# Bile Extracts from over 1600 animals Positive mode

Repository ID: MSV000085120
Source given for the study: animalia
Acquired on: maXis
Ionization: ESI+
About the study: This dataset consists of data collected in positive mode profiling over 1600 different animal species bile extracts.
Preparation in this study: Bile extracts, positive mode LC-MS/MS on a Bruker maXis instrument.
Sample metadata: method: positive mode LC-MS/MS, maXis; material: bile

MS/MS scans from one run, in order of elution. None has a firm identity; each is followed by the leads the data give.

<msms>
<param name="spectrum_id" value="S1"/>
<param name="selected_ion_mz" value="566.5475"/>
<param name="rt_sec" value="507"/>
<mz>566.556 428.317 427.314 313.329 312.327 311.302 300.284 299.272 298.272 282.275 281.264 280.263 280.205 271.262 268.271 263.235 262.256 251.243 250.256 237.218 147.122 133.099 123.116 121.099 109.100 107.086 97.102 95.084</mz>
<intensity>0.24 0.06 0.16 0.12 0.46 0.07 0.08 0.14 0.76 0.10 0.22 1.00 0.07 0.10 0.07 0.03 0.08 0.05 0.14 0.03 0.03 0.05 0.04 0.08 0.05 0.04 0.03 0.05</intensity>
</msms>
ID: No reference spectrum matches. Ranked ion formulas (unconfirmed): C36H72NO3+, score 0.62. If right, neutral C36H71NO3, [M+H]+. Assuming C36H72NO3+: main product ions: 312.327 C20H42NO+, 299.272 C22H35+, 298.272 C18H36NO2+, 280.263 C18H34NO+, 271.262 C17H35O2+, 109.100 C8H13+.

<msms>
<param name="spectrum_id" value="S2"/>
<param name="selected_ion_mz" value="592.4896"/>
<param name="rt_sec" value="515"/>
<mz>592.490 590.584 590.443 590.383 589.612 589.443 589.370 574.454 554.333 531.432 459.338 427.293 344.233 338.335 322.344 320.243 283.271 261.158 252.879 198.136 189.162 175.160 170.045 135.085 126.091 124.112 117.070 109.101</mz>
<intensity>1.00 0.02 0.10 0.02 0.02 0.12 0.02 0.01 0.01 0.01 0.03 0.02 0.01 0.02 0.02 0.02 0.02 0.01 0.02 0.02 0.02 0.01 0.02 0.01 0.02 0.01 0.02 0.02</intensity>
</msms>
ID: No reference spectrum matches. No confident formula. By mass alone: 124.112 C8H14N+, 117.070 C9H9+.

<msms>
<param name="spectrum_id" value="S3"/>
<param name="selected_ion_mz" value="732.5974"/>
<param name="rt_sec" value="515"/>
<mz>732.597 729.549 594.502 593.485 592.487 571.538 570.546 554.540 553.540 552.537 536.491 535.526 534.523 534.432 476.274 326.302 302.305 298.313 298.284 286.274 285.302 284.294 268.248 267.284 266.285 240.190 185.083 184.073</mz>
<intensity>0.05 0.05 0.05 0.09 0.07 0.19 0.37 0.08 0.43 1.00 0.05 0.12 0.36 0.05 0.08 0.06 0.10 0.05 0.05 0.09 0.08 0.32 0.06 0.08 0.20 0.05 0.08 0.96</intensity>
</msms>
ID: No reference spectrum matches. No confident formula. Neutral losses: C6H10O5 to 570.546, C6H12O6 to 552.537.

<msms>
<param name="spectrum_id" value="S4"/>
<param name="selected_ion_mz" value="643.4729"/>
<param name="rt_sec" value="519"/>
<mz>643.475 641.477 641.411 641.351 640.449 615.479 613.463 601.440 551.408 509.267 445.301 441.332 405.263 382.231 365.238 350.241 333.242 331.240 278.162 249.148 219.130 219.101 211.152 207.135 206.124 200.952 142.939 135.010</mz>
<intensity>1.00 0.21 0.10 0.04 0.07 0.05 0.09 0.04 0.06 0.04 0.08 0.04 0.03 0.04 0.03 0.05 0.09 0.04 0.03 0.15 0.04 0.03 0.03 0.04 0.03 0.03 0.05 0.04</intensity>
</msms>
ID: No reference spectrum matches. No confident formula. Neutral losses: CO to 615.479, CH2O to 613.463.

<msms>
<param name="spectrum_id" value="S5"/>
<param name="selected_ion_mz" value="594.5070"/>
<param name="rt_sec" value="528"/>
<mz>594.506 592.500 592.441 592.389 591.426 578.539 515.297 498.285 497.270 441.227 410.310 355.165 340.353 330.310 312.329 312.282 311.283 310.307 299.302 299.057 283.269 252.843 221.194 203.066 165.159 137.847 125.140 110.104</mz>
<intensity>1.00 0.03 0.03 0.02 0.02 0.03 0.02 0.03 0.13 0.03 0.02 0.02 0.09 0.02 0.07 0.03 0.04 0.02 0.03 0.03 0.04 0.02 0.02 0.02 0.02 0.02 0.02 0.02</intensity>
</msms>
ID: Ion formula C34H69NNaO5+; adduct and structure open. This ion alone may not settle the call.

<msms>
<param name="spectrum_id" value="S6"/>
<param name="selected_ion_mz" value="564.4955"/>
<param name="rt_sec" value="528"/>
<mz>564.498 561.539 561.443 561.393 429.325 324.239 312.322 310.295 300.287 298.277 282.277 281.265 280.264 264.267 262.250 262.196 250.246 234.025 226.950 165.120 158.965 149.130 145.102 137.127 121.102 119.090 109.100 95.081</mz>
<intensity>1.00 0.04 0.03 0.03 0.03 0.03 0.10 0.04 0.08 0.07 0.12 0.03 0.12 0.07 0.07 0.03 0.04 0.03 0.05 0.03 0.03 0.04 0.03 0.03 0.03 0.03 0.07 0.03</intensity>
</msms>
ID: Ion formula C33H67NNaO4+; adduct and structure open. This ion alone may not settle the call.

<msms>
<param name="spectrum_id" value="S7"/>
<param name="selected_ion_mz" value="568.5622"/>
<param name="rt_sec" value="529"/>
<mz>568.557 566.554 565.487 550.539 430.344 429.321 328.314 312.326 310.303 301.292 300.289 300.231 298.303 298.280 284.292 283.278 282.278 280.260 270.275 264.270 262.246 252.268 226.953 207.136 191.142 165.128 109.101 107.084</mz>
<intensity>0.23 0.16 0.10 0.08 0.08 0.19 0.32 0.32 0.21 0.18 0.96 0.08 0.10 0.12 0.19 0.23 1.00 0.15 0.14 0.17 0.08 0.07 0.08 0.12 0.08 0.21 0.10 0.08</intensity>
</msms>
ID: Assigned ions: 312.326 C20H42NO+, 300.289 C18H38NO2+, 282.278 C18H36NO+, 165.128 C11H17O+. Tentative composition C36H74NO3+.

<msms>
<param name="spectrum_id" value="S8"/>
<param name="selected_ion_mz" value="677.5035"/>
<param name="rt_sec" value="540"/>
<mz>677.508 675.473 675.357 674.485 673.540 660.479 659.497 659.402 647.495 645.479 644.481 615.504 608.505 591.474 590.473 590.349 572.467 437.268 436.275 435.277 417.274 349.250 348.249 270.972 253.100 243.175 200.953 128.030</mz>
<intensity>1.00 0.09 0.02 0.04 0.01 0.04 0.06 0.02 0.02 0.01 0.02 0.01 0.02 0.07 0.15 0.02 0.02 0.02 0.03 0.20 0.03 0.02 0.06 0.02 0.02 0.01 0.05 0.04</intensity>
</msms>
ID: Fragments: 660.479 C37H67NNaO7+, 659.497 C37H68N2NaO6+, 435.277 C22H40N2NaO5+, 348.249 C19H35NNaO3+. Tentative composition C37H70N2NaO7+.
Candidates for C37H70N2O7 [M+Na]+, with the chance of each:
  CC(C)CCCCCCCCCCCC(=O)OC(CCCCCCCCCCCC(C)C)CC(=O)NCC(=O)NC(CO)C(=O)O: 0.40
  something else: 0.60

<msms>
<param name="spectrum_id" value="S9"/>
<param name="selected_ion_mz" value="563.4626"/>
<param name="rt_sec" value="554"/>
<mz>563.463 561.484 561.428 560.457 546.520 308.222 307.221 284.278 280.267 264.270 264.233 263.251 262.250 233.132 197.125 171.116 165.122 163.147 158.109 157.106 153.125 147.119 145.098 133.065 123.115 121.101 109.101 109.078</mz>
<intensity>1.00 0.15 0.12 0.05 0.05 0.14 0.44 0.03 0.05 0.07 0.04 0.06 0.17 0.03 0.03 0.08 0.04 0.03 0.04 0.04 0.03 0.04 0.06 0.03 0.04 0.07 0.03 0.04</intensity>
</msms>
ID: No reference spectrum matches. No confident formula. By mass alone: 171.116 C13H15+, 165.122 C6H17N2O3+, 121.101 C9H13+.

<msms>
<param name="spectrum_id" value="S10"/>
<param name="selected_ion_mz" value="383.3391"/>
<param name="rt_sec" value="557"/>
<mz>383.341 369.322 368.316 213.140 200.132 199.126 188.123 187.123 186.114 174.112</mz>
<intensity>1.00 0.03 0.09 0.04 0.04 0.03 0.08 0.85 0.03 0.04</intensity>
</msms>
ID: Ion formula C26H43N2+; adduct and structure open. A better scan would help confirm this.

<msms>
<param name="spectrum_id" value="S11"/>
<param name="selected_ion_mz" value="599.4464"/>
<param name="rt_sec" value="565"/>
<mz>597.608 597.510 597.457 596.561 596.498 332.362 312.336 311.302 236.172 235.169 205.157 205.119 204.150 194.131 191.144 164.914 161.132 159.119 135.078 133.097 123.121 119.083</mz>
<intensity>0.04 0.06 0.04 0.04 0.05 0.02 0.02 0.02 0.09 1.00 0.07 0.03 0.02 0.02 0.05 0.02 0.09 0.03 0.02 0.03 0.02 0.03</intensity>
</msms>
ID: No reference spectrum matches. Ranked ion formulas (unconfirmed): C32H64NaO8+, score 0.10. By mass alone: 161.132 C12H17+.

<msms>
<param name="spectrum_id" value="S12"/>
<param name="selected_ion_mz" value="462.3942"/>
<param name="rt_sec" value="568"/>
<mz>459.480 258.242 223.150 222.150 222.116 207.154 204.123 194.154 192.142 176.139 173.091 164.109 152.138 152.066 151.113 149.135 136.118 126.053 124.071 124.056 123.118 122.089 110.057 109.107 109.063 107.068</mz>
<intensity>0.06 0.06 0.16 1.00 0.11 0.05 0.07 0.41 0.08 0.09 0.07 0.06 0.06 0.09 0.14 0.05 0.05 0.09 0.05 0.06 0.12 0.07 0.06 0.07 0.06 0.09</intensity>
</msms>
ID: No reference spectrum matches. Ranked ion formulas (unconfirmed): C26H56NO3S+, score 0.12. By mass alone: 151.113 C10H15O+.

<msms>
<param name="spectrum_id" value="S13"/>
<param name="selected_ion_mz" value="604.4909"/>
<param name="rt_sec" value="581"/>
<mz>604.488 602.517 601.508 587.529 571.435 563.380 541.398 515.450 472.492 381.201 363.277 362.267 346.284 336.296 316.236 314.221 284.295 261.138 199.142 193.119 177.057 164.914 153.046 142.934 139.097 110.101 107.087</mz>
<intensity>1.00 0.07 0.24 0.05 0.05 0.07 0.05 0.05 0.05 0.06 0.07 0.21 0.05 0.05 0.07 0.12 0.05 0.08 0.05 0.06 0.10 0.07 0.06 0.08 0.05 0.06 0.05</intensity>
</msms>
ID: Tentative composition C37H66NO5+. A better scan would help confirm this.

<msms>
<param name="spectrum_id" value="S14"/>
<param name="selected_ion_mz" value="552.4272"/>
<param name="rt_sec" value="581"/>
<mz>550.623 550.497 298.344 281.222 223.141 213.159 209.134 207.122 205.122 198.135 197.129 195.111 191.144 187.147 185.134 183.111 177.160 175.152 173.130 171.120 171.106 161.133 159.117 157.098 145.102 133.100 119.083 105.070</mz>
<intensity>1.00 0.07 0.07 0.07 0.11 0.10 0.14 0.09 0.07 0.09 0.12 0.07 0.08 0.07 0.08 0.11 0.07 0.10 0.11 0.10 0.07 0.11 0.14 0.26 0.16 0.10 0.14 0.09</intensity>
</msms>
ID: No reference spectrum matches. No confident formula. By mass alone: 159.117 C12H15+, 105.070 C8H9+.

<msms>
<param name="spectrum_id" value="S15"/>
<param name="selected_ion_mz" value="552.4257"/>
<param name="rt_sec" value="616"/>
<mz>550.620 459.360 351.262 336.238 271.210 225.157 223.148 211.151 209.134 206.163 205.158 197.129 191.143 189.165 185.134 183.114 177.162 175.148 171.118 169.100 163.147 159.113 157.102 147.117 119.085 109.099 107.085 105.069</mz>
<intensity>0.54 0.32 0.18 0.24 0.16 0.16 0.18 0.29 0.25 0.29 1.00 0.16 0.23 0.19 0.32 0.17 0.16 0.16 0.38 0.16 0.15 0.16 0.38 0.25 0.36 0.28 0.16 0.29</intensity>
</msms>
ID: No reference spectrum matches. No confident formula. By mass alone: 147.117 C11H15+.

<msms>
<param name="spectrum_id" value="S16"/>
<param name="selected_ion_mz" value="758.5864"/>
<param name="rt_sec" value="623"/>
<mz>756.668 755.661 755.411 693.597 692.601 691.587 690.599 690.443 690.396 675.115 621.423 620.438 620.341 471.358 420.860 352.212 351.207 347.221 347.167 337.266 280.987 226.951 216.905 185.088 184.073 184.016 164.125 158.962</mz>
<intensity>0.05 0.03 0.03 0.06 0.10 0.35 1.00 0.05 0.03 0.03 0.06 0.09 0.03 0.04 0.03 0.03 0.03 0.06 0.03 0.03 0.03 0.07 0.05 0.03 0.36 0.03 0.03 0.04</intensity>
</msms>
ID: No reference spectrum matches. Ranked ion formulas (unconfirmed): C46H80NO7+, score 0.30.

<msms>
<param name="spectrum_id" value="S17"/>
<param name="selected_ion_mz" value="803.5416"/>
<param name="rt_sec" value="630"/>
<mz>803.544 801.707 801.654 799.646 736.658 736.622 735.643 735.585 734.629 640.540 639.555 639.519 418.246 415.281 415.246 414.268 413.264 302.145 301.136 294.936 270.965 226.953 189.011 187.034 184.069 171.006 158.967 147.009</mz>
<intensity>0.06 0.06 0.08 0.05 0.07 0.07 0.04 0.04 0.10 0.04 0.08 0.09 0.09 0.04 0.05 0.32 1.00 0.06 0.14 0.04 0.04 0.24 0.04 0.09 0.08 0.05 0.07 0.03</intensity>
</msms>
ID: Tentative composition C48H76NaO8+.

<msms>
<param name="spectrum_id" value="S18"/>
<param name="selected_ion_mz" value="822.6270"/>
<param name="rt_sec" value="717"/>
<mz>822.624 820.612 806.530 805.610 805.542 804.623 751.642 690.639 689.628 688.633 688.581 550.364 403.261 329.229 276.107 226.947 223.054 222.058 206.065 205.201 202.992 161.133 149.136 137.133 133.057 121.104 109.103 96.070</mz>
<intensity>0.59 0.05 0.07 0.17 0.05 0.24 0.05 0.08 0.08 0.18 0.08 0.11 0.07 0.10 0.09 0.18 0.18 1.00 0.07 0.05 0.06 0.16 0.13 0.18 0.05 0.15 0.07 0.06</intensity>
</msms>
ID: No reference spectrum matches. No confident formula. Neutral losses: H2O to 804.623. By mass alone: 161.133 C12H17+, 137.133 C10H17+.

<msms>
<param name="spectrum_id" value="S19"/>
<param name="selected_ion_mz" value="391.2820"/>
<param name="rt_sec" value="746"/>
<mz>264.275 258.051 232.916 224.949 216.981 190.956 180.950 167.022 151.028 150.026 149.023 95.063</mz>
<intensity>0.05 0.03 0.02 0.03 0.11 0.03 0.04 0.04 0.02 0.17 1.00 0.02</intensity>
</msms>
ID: [M+H]+ of C24H38O4; a weak lead is Diisooctyl phthalate, CC(C)CCCCCOC(=O)c1ccccc1C(=O)OCCCCCC(C)C or something close to it. Likely class: Benzene and substituted derivatives.

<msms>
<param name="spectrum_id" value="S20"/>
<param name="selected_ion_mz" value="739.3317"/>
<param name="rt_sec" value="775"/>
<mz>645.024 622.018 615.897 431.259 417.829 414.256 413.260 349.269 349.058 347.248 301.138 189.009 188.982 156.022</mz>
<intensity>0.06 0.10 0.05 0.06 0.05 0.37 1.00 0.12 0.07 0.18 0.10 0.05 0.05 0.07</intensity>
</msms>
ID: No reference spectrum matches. No confident formula.
